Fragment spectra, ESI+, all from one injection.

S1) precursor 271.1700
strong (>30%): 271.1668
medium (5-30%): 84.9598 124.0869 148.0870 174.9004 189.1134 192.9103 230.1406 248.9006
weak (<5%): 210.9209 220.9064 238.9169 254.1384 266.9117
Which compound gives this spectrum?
No confident match or formula. RT = 119 s

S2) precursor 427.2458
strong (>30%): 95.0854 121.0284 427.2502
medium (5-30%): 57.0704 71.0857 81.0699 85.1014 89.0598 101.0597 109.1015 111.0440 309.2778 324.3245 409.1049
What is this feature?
Unassigned. RT = 117 s

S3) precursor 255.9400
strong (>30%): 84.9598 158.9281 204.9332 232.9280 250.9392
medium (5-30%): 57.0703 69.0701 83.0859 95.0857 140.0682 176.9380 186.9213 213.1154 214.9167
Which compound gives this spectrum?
Likely inorganic or metal-containing ion. RT = 120 s

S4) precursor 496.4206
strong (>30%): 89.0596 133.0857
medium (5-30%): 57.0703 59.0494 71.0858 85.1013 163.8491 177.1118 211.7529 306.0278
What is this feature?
[M+NH4]+ of C26H54O7; a weak lead is 3,6,9,12,15,18-Hexaoxadotriacontan-1-ol, CCCCCCCCCCCCCCOCCOCCOCCOCCOCCOCCO or something close to it. RT = 117 s.
Fragment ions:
  85.1013 = C6H13+
  71.0858 = C5H11+
  59.0494 = C3H7O+
  57.0703 = C4H9+
Possible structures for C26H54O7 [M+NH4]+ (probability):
  35% 3,6,9,12,15,18-Hexaoxadotriacontan-1-ol, CCCCCCCCCCCCCCOCCOCCOCCOCCOCCOCCO
  65% other

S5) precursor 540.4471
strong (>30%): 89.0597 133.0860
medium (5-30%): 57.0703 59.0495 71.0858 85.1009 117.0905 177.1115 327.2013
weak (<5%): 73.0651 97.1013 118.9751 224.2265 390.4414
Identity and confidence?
[M+NH4]+ of C28H58O8; a weak lead is CCCCCCCCCCCCCCOCCOCCOCCOCCOCCOCCOCCO or something close to it. RT = 117 s.
Fragment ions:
  327.2013 = C14H31O8+
  117.0905 = C6H13O2+
  97.1013 = C7H13+
  85.1009 = C6H13+
  73.0651 = C4H9O+
  71.0858 = C5H11+
  59.0495 = C3H7O+
  57.0703 = C4H9+
Possible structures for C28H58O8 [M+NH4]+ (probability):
  29% CCCCCCCCCCCCCCOCCOCCOCCOCCOCCOCCOCCO
  17% CCCCCCCCCCCCOCC(C)OCC(C)OCCOCCOCCOCCOCCO
  10% CCCCCCCCCCCCCOCC(C)OCCOCCOCCOCCOCCOCCO
  44% other

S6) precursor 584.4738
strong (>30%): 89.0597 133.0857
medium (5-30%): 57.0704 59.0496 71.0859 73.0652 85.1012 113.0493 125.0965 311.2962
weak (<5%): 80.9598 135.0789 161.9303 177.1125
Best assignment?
[M+NH4]+ of C30H62O9; a weak lead is CCCCCCCCCCCCCCOCCOCCOCCOCCOCCOCCOCCOCCO or something close to it. RT = 117 s.
Fragment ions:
  177.1125 = C8H17O4+
  133.0857 = C6H13O3+
  125.0965 = C8H13O+
  89.0597 = C4H9O2+
  85.1012 = C6H13+
  73.0652 = C4H9O+
  71.0859 = C5H11+
  59.0496 = C3H7O+
  57.0704 = C4H9+
Possible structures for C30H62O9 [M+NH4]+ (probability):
  59% CCCCCCCCCCCCCCOCCOCCOCCOCCOCCOCCOCCOCCO
  41% other

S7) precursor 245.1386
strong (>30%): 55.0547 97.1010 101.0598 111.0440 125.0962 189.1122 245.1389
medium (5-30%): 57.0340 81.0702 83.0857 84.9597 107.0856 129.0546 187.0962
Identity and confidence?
Ion formula probably C12H21O5+. RT = 121 s.
Fragment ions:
  245.1389 = C12H21O5+ (precursor)
  189.1122 = C9H17O4+ (loss of C3H4O)
  187.0962 = C9H15O4+ (loss of C3H6O)
  129.0546 = C6H9O3+
  125.0962 = C8H13O+
  111.0440 = C6H7O2+
  107.0856 = C8H11+
  101.0598 = C5H9O2+
  97.1010 = C7H13+
  83.0857 = C6H11+
  81.0702 = C6H9+
  57.0340 = C3H5O+
  55.0547 = C4H7+

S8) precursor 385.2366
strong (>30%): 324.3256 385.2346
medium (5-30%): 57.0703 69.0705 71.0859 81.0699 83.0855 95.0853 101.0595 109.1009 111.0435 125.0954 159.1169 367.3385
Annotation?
Ion C22H34NaO4+, likely [M+Na]+ of C22H34O4; structure open. Likely class: Benzene and substituted derivatives. This ion alone may not settle the call. RT = 118 s.
Fragment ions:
  385.2346 = C22H34NaO4+ (precursor)
  159.1169 = C12H15+
  125.0954 = C8H13O+
  111.0435 = C6H7O2+
  109.1009 = C8H13+
  101.0595 = C5H9O2+
  95.0853 = C7H11+
  83.0855 = C6H11+
  81.0699 = C6H9+
  71.0859 = C5H11+
  69.0705 = C5H9+
  57.0703 = C4H9+

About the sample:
MS platform: Q Exactive
Study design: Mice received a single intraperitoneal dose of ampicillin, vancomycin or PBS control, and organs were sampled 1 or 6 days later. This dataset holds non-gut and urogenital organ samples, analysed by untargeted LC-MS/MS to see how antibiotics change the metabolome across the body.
Sample: run type: blank
Dataset: ABX 3D Mouse Plates 22-28
Accession: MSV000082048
